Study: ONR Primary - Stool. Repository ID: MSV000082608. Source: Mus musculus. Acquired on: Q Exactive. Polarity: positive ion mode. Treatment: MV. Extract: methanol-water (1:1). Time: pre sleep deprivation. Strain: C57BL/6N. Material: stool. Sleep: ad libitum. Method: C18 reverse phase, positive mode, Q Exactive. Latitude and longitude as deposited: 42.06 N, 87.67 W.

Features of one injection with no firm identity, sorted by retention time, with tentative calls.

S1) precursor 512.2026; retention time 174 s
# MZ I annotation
84.0810 0.149 C5H10N+
110.0713 0.143 C5H8N3+
140.0703 0.450 C7H10NO2+
148.0754 0.308 C9H10NO+
239.1171 0.197 C15H15N2O+
261.1240 0.137 C14H17N2O3+
267.1129 0.194 C16H15N2O2+
287.1383 0.462 C16H19N2O3+
299.1357 0.284 C14H21NO6+•
309.1224 0.086 C18H17N2O3+
327.1332 1.000 C18H19N2O4+
339.0988 0.228
353.1132 0.301 C19H17N2O5+
371.1233 0.417 C19H19N2O6+
Assignment: Tentative composition C26H30N3O8+. Confidence 0.75.

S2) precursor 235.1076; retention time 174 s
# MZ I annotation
145.0758 0.019
147.0914 0.168 C9H11N2+
161.1073 0.049 C10H13N2+
173.0709 0.052 C10H9N2O+
189.1022 0.159 C11H13N2O+
191.0812 0.667 C10H11N2O2+
192.0845 0.024
217.0970 0.861 C12H13N2O2+
218.1006 0.043
235.1076 1.000 C12H15N2O3+ precursor
Assignment: [M+H]+ of C12H14N2O3; best candidate, uncertain: 4-(2-hydroxyethyl)-6,7-dimethyl-1H-quinoxaline-2,3-dione, Cc1cc2[nH]c(=O)c(=O)n(CCO)c2cc1C. Confidence 0.56.
Ranked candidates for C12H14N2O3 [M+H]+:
- 4-(2-hydroxyethyl)-6,7-dimethyl-1H-quinoxaline-2,3-dione, Cc1cc2[nH]c(=O)c(=O)n(CCO)c2cc1C (56%)
- something else (44%)

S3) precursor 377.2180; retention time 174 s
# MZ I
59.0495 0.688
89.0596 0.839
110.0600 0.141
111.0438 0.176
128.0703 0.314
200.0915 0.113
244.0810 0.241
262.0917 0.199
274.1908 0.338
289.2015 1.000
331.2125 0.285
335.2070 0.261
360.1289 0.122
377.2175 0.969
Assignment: Neutral losses: C2H2O to 335.2070, CH2O2 to 331.2125. Candidate ion formulas, none certain: C19H29N4O4+ (score 0.88, explains 77%). Top candidate: [M+H]+ of C19H28N4O4. Under C19H29N4O4+: peaks explained: 335.2070 C17H27N4O3+, 331.2125 C18H27N4O2+, 289.2015 C16H25N4O+, 274.1908 C16H24N3O+, 200.0915 C9H14NO4+, 128.0703 C6H10NO2+, 111.0438 C6H7O2+, 110.0600 C6H8NO+, 59.0495 C3H7O+. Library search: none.

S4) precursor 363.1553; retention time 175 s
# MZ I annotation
84.0811 0.072 C5H10N+
108.0807 0.023
120.0811 0.024
124.0757 0.029
136.0762 0.075 C8H10NO+
152.0704 0.456 C8H10NO2+
166.0861 0.427 C9H12NO2+
168.0657 0.022
194.0810 1.000 C10H12NO3+
275.1393 0.113 C15H19N2O3+
303.1343 0.112 C16H19N2O4+
317.1493 0.059 C17H21N2O4+
345.1439 0.126 C18H21N2O5+
363.1502 0.043
Assignment: Tentative composition C18H23N2O6+. Confidence 0.50.

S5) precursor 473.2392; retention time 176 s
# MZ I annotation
70.0652 0.038 C4H8N+
72.0810 0.172 C4H10N+
84.0809 0.156 C5H10N+
114.1024 0.210 C5H12N3+
115.0867 0.192 C5H11N2O+
130.0863 0.124 C6H12NO2+
255.1010 0.110 C16H15O3+
297.1109 0.107
367.2027 0.042 C22H27N2O3+
368.1827 0.143 C17H26N3O6+
396.1814 0.097 C23H26NO5+
410.2044 0.036
438.2037 0.125 C24H28N3O5+
473.2389 1.000 C24H33N4O6+ precursor
Assignment: Ion C24H33N4O6+, likely [M+H]+ of C24H32N4O6; structure open. This scan alone may not settle the call. Confidence 0.70.

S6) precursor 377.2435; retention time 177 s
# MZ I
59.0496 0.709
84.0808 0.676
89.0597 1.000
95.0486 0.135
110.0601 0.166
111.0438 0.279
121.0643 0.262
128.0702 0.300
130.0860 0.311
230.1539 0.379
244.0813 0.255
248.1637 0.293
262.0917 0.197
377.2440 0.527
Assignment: Fragments with one fitting formula: 130.0860 C6H12NO2+, 128.0702 C6H10NO2+, 111.0438 C6H7O2+, 110.0601 C6H8NO+, 89.0597 C4H9O2+, 84.0808 C5H10N+, 59.0496 C3H7O+. Candidate ion formulas, none certain: C21H33N2O4+ (score 0.32, explains 87%). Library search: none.

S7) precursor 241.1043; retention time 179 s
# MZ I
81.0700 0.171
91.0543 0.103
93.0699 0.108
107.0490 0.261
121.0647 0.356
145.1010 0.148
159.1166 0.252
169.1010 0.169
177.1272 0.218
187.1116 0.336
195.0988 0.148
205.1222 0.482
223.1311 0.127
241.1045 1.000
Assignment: Tentative composition C10H18NaO5+. Another ion of the same compound would help confirm this.

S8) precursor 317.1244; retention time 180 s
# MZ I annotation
84.0808 0.170 C5H10N+
118.0496 0.062 C4H8NO3+
121.1012 0.029
130.0859 0.082 C6H12NO2+
198.1024 0.086 C12H12N3+
214.0966 0.165 C12H12N3O+
228.1129 0.242 C13H14N3O+
257.2212 0.061
271.1071 0.114
274.1187 0.131 C14H16N3O3+
285.0974 0.103 C14H13N4O3+
299.1129 1.000 C15H15N4O3+
299.1999 0.035
300.1173 0.067
Assignment: Ion C15H17N4O4+, likely [M+H]+ of C15H16N4O4; structure open. Class: Pteridines and derivatives. Confidence 0.83.
